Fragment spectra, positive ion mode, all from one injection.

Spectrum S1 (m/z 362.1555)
84.0816	12	C5H10N+
86.0970	42	C5H12N+
88.0409	40	C3H6NO2+
105.0337	71	C7H5O+
110.0719	14	C5H8N3+
129.1008	11
130.0491	15	C5H8NO3+
132.1015	35	C6H14NO2+
155.1182	13	C8H15N2O+
157.0589	16
158.0443	19	C6H8NO4+
163.0753	100	C10H11O2+
164.0793	14
166.0857	15	C9H12NO2+
167.0892	12
185.0559	40	C7H9N2O4+
201.1217	18
203.0674	17	C7H11N2O5+
212.0929	9	C10H14NO4+
231.0596	9	C8H11N2O6+
247.1285	14	C10H19N2O5+
281.1482	21
What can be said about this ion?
Ion formula probably C14H24N3O8+. Confidence 0.69. RT 0.8 min.
Structure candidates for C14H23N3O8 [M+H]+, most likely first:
Asp-Asp-Ile, CCC(C)C(NC(=O)C(CC(=O)O)NC(=O)C(N)CC(=O)O)C(=O)O 0.15
Asp-Asp-Leu, CC(C)CC(NC(=O)C(CC(=O)O)NC(=O)C(N)CC(=O)O)C(=O)O 0.13
other 0.72

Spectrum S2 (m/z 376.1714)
84.0457	4	C4H6NO+
86.0977	52	C5H12N+
87.1006	3
102.0559	5	C4H8NO2+
116.0699	3
130.0504	13	C5H8NO3+
148.0610	21	C5H10NO4+
149.0609	3
155.1186	17	C8H15N2O+
156.1014	4
183.1133	6	C9H15N2O2+
184.0973	9	C9H14NO3+
198.1122	4	C10H16NO3+
201.1234	100	C9H17N2O3+
202.1264	12
216.1237	15	C10H18NO4+
229.1181	5	C10H17N2O4+
261.1429	4	C11H21N2O5+
293.1494	6
341.1686	4
Which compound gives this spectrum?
[M+H]+ of C15H25N3O8; a weak lead is Asp-Leu-Glu, CC(C)CC(NC(=O)C(N)CC(=O)O)C(=O)NC(CCC(=O)O)C(=O)O or something close to it. Confidence 0.52. RT 0.7 min.
Structure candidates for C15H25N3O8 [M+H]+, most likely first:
Asp-Ile-Glu, CCC(C)C(NC(=O)C(N)CC(=O)O)C(=O)NC(CCC(=O)O)C(=O)O 0.11
Asp-Leu-Glu, CC(C)CC(NC(=O)C(N)CC(=O)O)C(=O)NC(CCC(=O)O)C(=O)O 0.09
CC(C)CC(NC(=O)CC(N)C(=O)O)C(=O)NC(CCC(=O)O)C(=O)O (in silico) 0.04
other 0.76

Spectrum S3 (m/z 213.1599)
77.0396	8	C6H5+
84.0831	5
86.0974	4	C5H12N+
91.0536	3
94.0674	3
95.0508	15	C6H7O+
105.0342	100	C7H5O+
106.0366	10
133.0262	3
134.0955	4
137.0580	5
149.0598	53
150.0650	11
151.0402	17
165.0546	4
167.0701	4
Which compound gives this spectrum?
Ion formula probably C11H21N2O2+. This ion alone may not settle the call. Confidence 0.83. RT 0.9 min.

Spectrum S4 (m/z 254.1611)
70.0674	3
98.0609	8	C5H8NO+
125.0712	20	C6H9N2O+
167.1180	27	C9H15N2O+ (loss of C2H5N3O)
194.1288	5	C10H16N3O+ (loss of CH4N2O)
195.1127	100	C10H15N2O2+ (loss of CH5N3)
196.1159	9
254.1612	11	C11H20N5O2+ precursor
Annotation?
[M+H]+ of C11H19N5O2; a weak lead is Verpacamide A, NC(N)=NCCCC1NC(=O)C2CCCN2C1=O or something close to it. Confidence 0.59. RT 0.4 min.
Structure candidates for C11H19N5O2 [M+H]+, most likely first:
Verpacamide A, NC(N)=NCCCC1NC(=O)C2CCCN2C1=O 0.59
other 0.41

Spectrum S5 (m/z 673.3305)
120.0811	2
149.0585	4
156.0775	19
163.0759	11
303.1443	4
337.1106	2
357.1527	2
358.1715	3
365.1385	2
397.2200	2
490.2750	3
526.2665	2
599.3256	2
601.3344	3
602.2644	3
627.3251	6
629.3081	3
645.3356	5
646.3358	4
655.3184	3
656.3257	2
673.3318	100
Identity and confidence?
Formula candidates: C42H45N2O6+ (95% of fragment height); C30H49N4O13+ (95% of fragment height). Neutral losses: H2O to 655.3184, CO to 645.3356, CH2O2 to 627.3251. RT 1.0 min.

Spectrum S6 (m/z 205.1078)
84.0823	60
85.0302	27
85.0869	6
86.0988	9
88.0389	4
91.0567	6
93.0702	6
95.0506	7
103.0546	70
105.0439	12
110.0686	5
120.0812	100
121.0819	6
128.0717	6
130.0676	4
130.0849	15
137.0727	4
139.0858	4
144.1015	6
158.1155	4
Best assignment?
Possibly a dimer of the ion at 103.0546. Small ions: 85.0302 C4H5O2+, 84.0823 C5H10N+. Often a marker: 84.0823 (lysine or pipecolate immonium); isomers are possible. RT 0.5 min.

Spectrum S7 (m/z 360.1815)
86.0977	12
105.0340	80	C7H5O+
106.0379	5
110.0718	5
121.0592	4
132.1008	6
155.0740	3
157.0691	4
163.0759	100	C10H11O2+
164.0774	13
182.1156	4
183.1003	4	C10H15O3+
185.0556	5
200.1297	9	C10H18NO3+
201.1250	8
217.0761	7
231.0619	4
247.1284	4
282.0811	4
Best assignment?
Tentatively Di(propylene glycol) dibenzoate, CC(COCC(C)OC(=O)c1ccccc1)OC(=O)c1ccccc1 (C20H22O5, [M+NH4]+). Likely class: Benzene and substituted derivatives. Confidence 0.60. RT 1.1 min.
Structure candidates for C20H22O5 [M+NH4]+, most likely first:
Di(propylene glycol) dibenzoate, CC(COCC(C)OC(=O)c1ccccc1)OC(=O)c1ccccc1 0.60
2-(2-benzoyloxypropoxy)propyl benzoate, CC(COC(=O)c1ccccc1)OCC(C)OC(=O)c1ccccc1 0.14
2-(1-benzoyloxypropan-2-yloxy)propyl benzoate, CC(COC(=O)c1ccccc1)OC(C)COC(=O)c1ccccc1 0.06
3-(3-benzoyloxypropoxy)propyl benzoate, O=C(OCCCOCCCOC(=O)c1ccccc1)c1ccccc1 0.04
other 0.16

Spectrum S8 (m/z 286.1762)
70.0678	54
72.0833	5
84.0815	28	C5H10N+
86.0975	100	C5H12N+
87.0562	7	C3H7N2O+
118.0834	8
120.0832	5	C8H10N+
121.0659	17	C8H9O+
128.1072	18	C7H14NO+
129.1040	10	C6H13N2O+
130.0882	10	C6H12NO2+
141.1026	62	C7H13N2O+
143.1195	6	C7H15N2O+
150.0931	5	C9H12NO+
157.1354	6	C8H17N2O+
164.1086	5	C10H14NO+
165.0993	5
168.0649	6	C8H10NO3+
169.0928	13
173.1285	85	C8H17N2O2+
189.1206	11
258.1463	6	C11H20N3O4+ (loss of C2H4)
What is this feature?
Ion formula probably C13H24N3O4+. Confidence 0.77. RT 0.6 min.

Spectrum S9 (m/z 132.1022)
69.0714	13	C5H9+ (loss of CH5NO2)
84.0452	7	C4H6NO+ (loss of C2H8O)
84.0830	17	C5H10N+ (loss of CH4O2)
85.0111	4
86.0977	100	C5H12N+ (loss of CH2O2)
87.1005	9
112.0206	8
Annotation?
[M+H]+ of C6H13NO2; a weak lead is Leucine, CC(C)CC(N)C(=O)O or something close to it. Likely class: Carboxylic acids and derivatives. Confidence 0.62. RT 0.4 min.
Structure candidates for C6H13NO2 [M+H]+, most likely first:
Leucine, CC(C)CC(N)C(=O)O 0.62
Isoleucine, CCC(C)C(N)C(=O)O 0.05
other 0.33

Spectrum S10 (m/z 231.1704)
69.0716	9	C5H9+
72.0838	4
84.0826	10	C5H10N+
85.0295	100	C4H5O2+
86.0308	5
86.0975	93	C5H12N+
87.1034	4
105.0345	9	C7H5O+
106.0383	6
110.0706	5
116.0720	5	C5H10NO2+
144.1015	7	C7H14NO2+ (loss of C4H9NO)
150.0642	4
152.1284	4
181.1327	7	C10H17N2O+ (loss of CH6O2)
215.0232	6
What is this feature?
[M+H]+ of C11H22N2O3; a weak lead is ValylIsoleucine, CCC(C)C(NC(=O)C(N)C(C)C)C(=O)O or something close to it. Likely class: Carboxylic acids and derivatives. Confidence 0.61. RT 0.8 min.

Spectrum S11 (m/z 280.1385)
84.0819	28	C5H10N+
86.0981	18	C5H12N+
114.0559	32	C5H8NO2+
121.0650	100	C8H9O+
126.0552	18	C6H8NO2+
130.0505	24	C5H8NO3+
130.0856	22	C6H12NO2+
132.1001	17
133.0325	49
142.0863	25	C7H12NO2+
152.0575	27	C4H10NO5+
153.0415	17	C4H9O6+
162.0568	23	C9H8NO2+
163.0504	36
170.0800	24	C8H12NO3+
191.0446	26
196.0959	49	C10H14NO3+ (loss of CH8O4)
198.1124	26	C10H16NO3+ (loss of CH6O4)
207.0389	64
216.1242	70	C10H18NO4+ (loss of CH2O2 + H2O)
244.1182	35	C11H18NO5+ (loss of 2 H2O)
262.1280	72	C11H20NO6+ (loss of H2O)
Identity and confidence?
Ion C11H22NO7+, likely [M+H]+ of C11H21NO7; structure open. A better scan would help confirm this. Confidence 0.86. RT 0.4 min.
Structure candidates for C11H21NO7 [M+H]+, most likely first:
N-(1-deoxy-fructopyranos-1-yl)-valine betaine, CC(C)C(NCC1(O)OCC(O)C(O)C1O)C(=O)O 0.08
N-(1-Deoxy-1-fructosyl)valine, CC(C)C(NCC1(O)OC(CO)C(O)C1O)C(=O)O 0.07
CC(C)C(NCC(=O)C(O)C(O)C(O)CO)C(=O)O 0.03
other 0.82

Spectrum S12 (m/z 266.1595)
81.0461	7
87.0451	4	C4H7O2+
97.0293	3	C5H5O2+
98.0603	5	C5H8NO+
104.1077	43	C5H14NO+
122.0715	77
123.0736	7
127.0395	3	C6H7O3+
128.0705	5	C6H10NO2+
144.0478	31
145.0502	5
182.0800	5
194.0804	3
230.1026	6
248.1128	12
266.1600	100	C11H24NO6+ precursor
Annotation?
[M]+ of C11H24NO6; a weak lead is C[N+](C)(C)CCOC1OC(CO)C(O)C(O)C1O or something close to it. Confidence 0.50. RT 0.3 min.
Structure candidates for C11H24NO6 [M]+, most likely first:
C[N+](C)(C)CCOC1OC(CO)C(O)C(O)C1O 0.50
C[N+](C)(C)CCOCC1OC(O)C(O)C(O)C1O 0.07
C[N+](C)(C)CCOC1(CO)OC(CO)C(O)C1O (in silico) 0.03
other 0.40

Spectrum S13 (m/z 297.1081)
70.0297	3
74.0254	3
84.0821	7	C5H10N+
91.0549	5	C7H7+
119.0488	18	C8H7O+
120.0833	5
121.0652	8	C8H9O+
123.0444	24	C7H7O2+
136.0760	100	C8H10NO+
137.0800	9
146.0616	4	C9H8NO+
147.0440	12	C9H7O2+
162.0554	5	C9H8NO2+
164.1066	5	C10H14NO+
165.0545	32	C9H9O3+
166.0596	5
166.0831	4
182.0809	8	C9H12NO3+
251.1026	5	C12H15N2O4+ (loss of CH2O2)
Best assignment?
Tentatively NC(CC(=O)NC(Cc1ccc(O)cc1)C(=O)O)C(=O)O (C13H16N2O6, [M+H]+). Confidence 0.60. RT 0.5 min.
Structure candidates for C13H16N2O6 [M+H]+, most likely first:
NC(CC(=O)NC(Cc1ccc(O)cc1)C(=O)O)C(=O)O 0.60
Aspartyltyrosine, NC(CC(=O)O)C(=O)NC(Cc1ccc(O)cc1)C(=O)O 0.12
NC(CC(=O)OC(=O)C(N)Cc1ccc(O)cc1)C(=O)O 0.03
other 0.25

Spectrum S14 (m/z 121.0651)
65.0402	6	C5H5+ (loss of C3H4O)
77.0399	46	C6H5+ (loss of C2H4O)
78.0483	3
80.0535	3
91.0550	30	C7H7+ (loss of CH2O)
93.0710	7	C7H9+ (loss of CO)
94.0412	13
94.0658	4
95.0503	71	C6H7O+ (loss of C2H2)
96.0522	4
102.0468	11
103.0548	49	C8H7+ (loss of H2O)
104.0593	7
105.0451	100
106.0498	7
119.0483	4
121.0647	11	C8H9O+ precursor
Annotation?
Ion formula C8H9O+; adduct and structure open. Confidence 1.00. RT 0.4 min.

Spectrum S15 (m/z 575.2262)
233.0741	7
261.1095	41	C13H18NaO4+
262.1136	8
337.1049	89
338.1082	22
339.1132	3
365.1345	100	C20H22NaO5+
366.1373	13
381.0406	5
Best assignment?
Ion C31H36NaO9+, likely [M+Na]+ of C31H36O9; structure open. Confidence 0.80. RT 0.1 min.

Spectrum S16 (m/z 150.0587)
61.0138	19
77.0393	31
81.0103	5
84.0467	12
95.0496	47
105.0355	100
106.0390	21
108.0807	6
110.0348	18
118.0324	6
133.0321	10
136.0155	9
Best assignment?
Ion formula C5H12NO2S+; adduct and structure open. A better scan would help confirm this. RT 0.3 min.

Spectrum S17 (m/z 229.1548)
70.0676	35
72.0823	5	C4H10N+
86.0975	94	C5H12N+
105.0347	65	C7H5O+
107.0882	6
116.0707	100	C5H10NO2+
130.1237	8	C7H16NO+ (loss of C4H5NO2)
149.0601	53
150.0635	7
What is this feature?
[M+H]+ of C11H20N2O3; a weak lead is H-Ile-Pro-OH, CCC(C)C(N)C(=O)N1CCCC1C(=O)O or something close to it. Likely class: Carboxylic acids and derivatives. Confidence 0.54. RT 1.0 min.
Structure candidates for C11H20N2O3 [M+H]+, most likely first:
H-Ile-Pro-OH, CCC(C)C(N)C(=O)N1CCCC1C(=O)O 0.22
Leucylproline, CC(C)CC(N)C(=O)N1CCCC1C(=O)O 0.20
CC(C)(C)C(N)C(=O)N1CCCC1C(=O)O 0.03
other 0.55

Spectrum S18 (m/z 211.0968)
77.0403	3
95.0500	12	C6H7O+
105.0346	100	C7H5O+ benzoyl
106.0371	6
122.0842	8
123.0913	4
149.0610	48	C9H9O2+ (piece *CCOC(=O)c1ccccc1)
209.1289	13
What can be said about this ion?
[M+H]+ of C11H14O4, probably 2-(2-Hydroxyethoxy)ethyl benzoate, O=C(OCCOCCO)c1ccccc1. Likely class: Benzene and substituted derivatives. Confidence 0.74. RT 1.1 min.
Structure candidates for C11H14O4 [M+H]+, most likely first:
2-(2-Hydroxyethoxy)ethyl benzoate, O=C(OCCOCCO)c1ccccc1 0.74
other 0.26

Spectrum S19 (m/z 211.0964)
95.0493	12	C6H7O+
105.0342	100	C7H5O+ benzoyl
106.0386	6
149.0598	41	C9H9O2+ (piece *CCOC(=O)c1ccccc1)
150.0642	5
Annotation?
[M+H]+ of C11H14O4, probably 2-(2-Hydroxyethoxy)ethyl benzoate, O=C(OCCOCCO)c1ccccc1. Likely class: Benzene and substituted derivatives. Confidence 0.75. RT 0.0 min.
Structure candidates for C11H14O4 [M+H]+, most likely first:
2-(2-Hydroxyethoxy)ethyl benzoate, O=C(OCCOCCO)c1ccccc1 0.75
other 0.25

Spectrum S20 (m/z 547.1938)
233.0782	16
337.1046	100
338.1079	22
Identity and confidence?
Formula candidates: C26H31N2O11+ (100% of fragment height). RT 0.1 min.

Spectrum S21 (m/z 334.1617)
74.0620	4
86.0977	35	C5H12N+
101.0717	8	C4H9N2O+
105.0341	24	C7H5O+
142.1231	13	C8H16NO+
143.1198	7	C7H15N2O+
149.0600	100	C9H9O2+
150.0635	11
155.1180	5	C8H15N2O+
187.1445	64	C9H19N2O2+
188.1466	6
200.1286	3
201.1235	29	C9H17N2O3+
Identity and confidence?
Ion C13H24N3O7+, likely [M+H]+ of C13H23N3O7; structure open. A better scan would help confirm this. Confidence 0.89. RT 0.5 min.

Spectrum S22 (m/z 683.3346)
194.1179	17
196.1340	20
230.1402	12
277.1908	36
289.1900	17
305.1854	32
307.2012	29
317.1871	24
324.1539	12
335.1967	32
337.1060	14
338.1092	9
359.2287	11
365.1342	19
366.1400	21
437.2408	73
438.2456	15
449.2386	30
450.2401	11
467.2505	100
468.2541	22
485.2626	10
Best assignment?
Formula candidates: C40H47N2O8+ (100% of fragment height). Neutral losses: C12H20O10 to 359.2287. RT 0.9 min.

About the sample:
Source: Homo sapiens
Instrument: maXis
Preparation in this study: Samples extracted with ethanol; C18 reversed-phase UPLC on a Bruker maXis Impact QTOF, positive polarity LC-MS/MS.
Method: C18 RP-UPLC maXis Impact positive mode
Clinical group: healthy late preterm infant
Material: feces
Keywords: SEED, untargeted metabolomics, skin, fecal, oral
